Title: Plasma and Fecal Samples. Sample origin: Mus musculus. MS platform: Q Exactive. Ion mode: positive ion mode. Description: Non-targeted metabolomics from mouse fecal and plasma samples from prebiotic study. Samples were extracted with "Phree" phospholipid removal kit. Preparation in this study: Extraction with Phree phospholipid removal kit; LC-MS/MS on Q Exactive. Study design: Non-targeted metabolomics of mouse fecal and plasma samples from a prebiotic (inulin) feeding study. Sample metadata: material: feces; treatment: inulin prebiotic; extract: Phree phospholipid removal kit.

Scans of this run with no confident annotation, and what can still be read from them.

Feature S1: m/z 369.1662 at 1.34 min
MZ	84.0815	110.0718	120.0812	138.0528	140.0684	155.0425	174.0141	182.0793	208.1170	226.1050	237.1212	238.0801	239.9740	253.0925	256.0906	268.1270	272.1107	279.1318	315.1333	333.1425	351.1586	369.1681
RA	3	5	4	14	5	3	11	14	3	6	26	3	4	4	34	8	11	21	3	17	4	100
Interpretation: Fragments with one fitting formula: 120.0812 C8H10N+, 84.0815 C5H10N+.

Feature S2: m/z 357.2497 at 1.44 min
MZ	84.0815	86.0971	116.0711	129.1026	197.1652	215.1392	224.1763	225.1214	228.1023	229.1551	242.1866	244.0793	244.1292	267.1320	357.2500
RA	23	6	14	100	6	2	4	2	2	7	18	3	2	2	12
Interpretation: Tentatively Lys-Leu-Pro, CC(C)CC(NC(=O)C(N)CCCCN)C(=O)N1CCCC1C(=O)O or a related isomer (C17H32N4O4, [M+H]+). Confidence 0.51.
Peaks:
  357.2500 precursor
  242.1866 C12H24N3O2+
  229.1551 C11H21N2O3+
  197.1652 C11H21N2O+
  129.1026 C6H13N2O+
  116.0711 C5H10NO2+
  86.0971 C5H12N+
  84.0815 C5H10N+
Ranked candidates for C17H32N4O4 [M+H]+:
  Lys-Leu-Pro, CC(C)CC(NC(=O)C(N)CCCCN)C(=O)N1CCCC1C(=O)O 0.22
  Lys-Ile-Pro, CCC(C)C(NC(=O)C(N)CCCCN)C(=O)N1CCCC1C(=O)O 0.15
  not listed 0.63

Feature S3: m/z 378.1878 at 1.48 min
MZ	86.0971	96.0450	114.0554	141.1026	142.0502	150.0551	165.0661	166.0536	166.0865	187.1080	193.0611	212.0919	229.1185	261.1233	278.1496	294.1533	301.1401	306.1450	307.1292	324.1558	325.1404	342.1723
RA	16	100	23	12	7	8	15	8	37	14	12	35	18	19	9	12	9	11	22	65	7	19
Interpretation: Tentative formulas, best first: C15H28N3O8+ 0.19. Mass differences fit 3 H2O to 324.1558. Fragments with one fitting formula: 142.0502 C6H8NO3+, 114.0554 C5H8NO2+, 96.0450 C5H6NO+, 86.0971 C5H12N+.

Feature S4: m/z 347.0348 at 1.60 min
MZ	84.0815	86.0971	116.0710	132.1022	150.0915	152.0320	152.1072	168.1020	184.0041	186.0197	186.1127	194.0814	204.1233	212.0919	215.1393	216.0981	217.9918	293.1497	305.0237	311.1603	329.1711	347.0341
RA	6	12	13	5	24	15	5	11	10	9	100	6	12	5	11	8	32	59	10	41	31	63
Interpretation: Likely N,N'-Diacetyl-L-cystine, CC(=O)NC(CSSCC(NC(C)=O)C(=O)O)C(=O)O (C10H16N2O6S2, [M+Na]+). This ion alone may not settle the call. Confidence 0.86.
Peaks:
  347.0341 precursor
  305.0237 C8H14N2NaO5S2+
  217.9918 C5H9NNaO3S2+
  186.1127 C9H16NO3+
  168.1020 C9H14NO2+
  152.1072 C9H14NO+
  152.0320 C5H7NNaO3+
  150.0915 C9H12NO+
  132.1022 C6H14NO2+
  116.0710 C5H10NO2+
  86.0971 C5H12N+
  84.0815 C5H10N+

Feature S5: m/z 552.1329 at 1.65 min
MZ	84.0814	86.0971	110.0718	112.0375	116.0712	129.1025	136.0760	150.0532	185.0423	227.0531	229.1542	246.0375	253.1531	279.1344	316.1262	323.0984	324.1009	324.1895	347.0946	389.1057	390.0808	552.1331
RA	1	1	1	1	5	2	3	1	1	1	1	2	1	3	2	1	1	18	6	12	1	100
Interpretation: Fragments with one fitting formula: 116.0712 C5H10NO2+, 86.0971 C5H12N+.

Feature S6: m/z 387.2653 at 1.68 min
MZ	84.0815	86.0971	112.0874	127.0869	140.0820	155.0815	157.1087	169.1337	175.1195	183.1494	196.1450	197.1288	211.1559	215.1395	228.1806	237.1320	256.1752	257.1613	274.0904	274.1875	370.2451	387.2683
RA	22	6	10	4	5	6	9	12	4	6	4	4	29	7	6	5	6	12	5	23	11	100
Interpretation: Fragments with one fitting formula: 157.1087 C6H13N4O+, 140.0820 C6H10N3O+, 86.0971 C5H12N+, 84.0815 C5H10N+.

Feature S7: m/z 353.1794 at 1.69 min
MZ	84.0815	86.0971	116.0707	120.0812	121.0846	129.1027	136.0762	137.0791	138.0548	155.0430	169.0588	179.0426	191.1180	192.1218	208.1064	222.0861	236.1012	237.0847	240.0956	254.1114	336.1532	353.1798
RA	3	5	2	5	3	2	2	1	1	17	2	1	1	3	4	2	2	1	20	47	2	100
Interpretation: Tentative formulas, best first: C14H26N4NaO5+ 0.17. Fragments with one fitting formula: 120.0812 C8H10N+, 86.0971 C5H12N+, 84.0815 C5H10N+.

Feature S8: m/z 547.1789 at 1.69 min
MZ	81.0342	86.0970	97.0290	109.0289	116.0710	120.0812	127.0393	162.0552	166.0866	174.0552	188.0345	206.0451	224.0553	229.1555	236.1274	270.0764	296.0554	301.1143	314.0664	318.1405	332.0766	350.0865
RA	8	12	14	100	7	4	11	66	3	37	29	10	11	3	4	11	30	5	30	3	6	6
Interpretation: Fragments with one fitting formula: 116.0710 C5H10NO2+, 109.0289 C6H5O2+, 97.0290 C5H5O2+, 86.0970 C5H12N+, 81.0342 C5H5O+.

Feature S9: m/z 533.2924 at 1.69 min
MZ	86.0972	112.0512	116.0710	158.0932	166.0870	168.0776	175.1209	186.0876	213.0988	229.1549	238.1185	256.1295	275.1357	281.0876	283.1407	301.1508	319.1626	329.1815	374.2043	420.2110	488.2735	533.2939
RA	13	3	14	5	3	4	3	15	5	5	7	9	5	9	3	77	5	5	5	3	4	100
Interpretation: Fragments with one fitting formula: 116.0710 C5H10NO2+, 86.0972 C5H12N+.

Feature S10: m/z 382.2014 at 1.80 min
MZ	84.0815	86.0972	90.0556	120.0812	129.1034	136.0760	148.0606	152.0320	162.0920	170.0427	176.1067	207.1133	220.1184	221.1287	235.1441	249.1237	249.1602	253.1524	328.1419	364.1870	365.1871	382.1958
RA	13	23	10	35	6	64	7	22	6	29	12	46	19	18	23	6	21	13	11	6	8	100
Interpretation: Fragments with one fitting formula: 129.1034 C6H13N2O+, 120.0812 C8H10N+, 90.0556 C3H8NO2+, 86.0972 C5H12N+, 84.0815 C5H10N+.

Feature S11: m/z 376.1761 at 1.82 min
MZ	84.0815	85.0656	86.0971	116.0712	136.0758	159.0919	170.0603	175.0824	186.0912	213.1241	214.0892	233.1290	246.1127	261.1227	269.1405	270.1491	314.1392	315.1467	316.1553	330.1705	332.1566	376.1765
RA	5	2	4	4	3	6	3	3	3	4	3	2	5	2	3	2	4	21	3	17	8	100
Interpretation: Ion formula probably C20H26NO6+. Confidence 0.67.
Peaks:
  376.1765 precursor
  330.1705 C19H24NO4+
  316.1553 C18H22NO4+
  315.1467 C18H21NO4+•
  314.1392 C18H20NO4+
  270.1491 C17H20NO2+
  269.1405 C14H21O5+
  246.1127 C14H16NO3+
  186.0912 C12H12NO+
  170.0603 C11H8NO+
  136.0758 C8H10NO+
  116.0712 C5H10NO2+
  86.0971 C5H12N+
  85.0656 C5H9O+
  84.0815 C5H10N+

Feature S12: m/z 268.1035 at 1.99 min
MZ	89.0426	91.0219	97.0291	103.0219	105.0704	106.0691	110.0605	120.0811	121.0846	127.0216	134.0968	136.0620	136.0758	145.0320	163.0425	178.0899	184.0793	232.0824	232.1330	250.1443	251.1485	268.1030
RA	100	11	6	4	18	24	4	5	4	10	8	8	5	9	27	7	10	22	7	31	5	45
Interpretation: Ion formula probably C10H14N5O4+. The call may need more than this one scan. Some main peaks are unassigned, so the spectrum may be mixed.

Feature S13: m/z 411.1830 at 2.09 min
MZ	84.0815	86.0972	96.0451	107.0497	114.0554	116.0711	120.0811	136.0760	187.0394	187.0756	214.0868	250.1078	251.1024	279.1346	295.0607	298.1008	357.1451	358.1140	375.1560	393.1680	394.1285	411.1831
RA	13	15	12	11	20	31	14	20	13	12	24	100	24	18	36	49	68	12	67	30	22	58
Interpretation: Fragments with one fitting formula: 120.0811 C8H10N+, 116.0711 C5H10NO2+, 114.0554 C5H8NO2+, 107.0497 C7H7O+, 96.0451 C5H6NO+, 86.0972 C5H12N+, 84.0815 C5H10N+.

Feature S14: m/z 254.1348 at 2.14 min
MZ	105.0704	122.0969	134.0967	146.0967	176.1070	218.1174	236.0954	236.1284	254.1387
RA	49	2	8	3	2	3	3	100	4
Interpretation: No confident match or formula.

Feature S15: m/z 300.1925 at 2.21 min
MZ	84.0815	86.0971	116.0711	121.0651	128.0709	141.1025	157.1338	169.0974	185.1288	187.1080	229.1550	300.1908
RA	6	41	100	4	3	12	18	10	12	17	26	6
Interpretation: Tentatively Ala-Pro-Ile, CCC(C)C(NC(=O)C1CCCN1C(=O)C(C)N)C(=O)O or a related isomer (C14H25N3O4, [M+H]+). Confidence 0.51.
Peaks:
  300.1908 precursor
  229.1550 C11H21N2O3+
  187.1080 C8H15N2O3+
  185.1288 C9H17N2O2+
  169.0974 C8H13N2O2+
  157.1338 C8H17N2O+
  141.1025 C7H13N2O+
  116.0711 C5H10NO2+
  86.0971 C5H12N+
  84.0815 C5H10N+
Ranked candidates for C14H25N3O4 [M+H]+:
  Ala-Pro-Ile, CCC(C)C(NC(=O)C1CCCN1C(=O)C(C)N)C(=O)O 0.29
  Ala-Ile-Pro, CCC(C)C(NC(=O)C(C)N)C(=O)N1CCCC1C(=O)O 0.09
  Ala-Pro-Leu, CC(C)CC(NC(=O)C1CCCN1C(=O)C(C)N)C(=O)O 0.06
  Ala-Leu-Pro, CC(C)CC(NC(=O)C(C)N)C(=O)N1CCCC1C(=O)O 0.04
  not listed 0.52
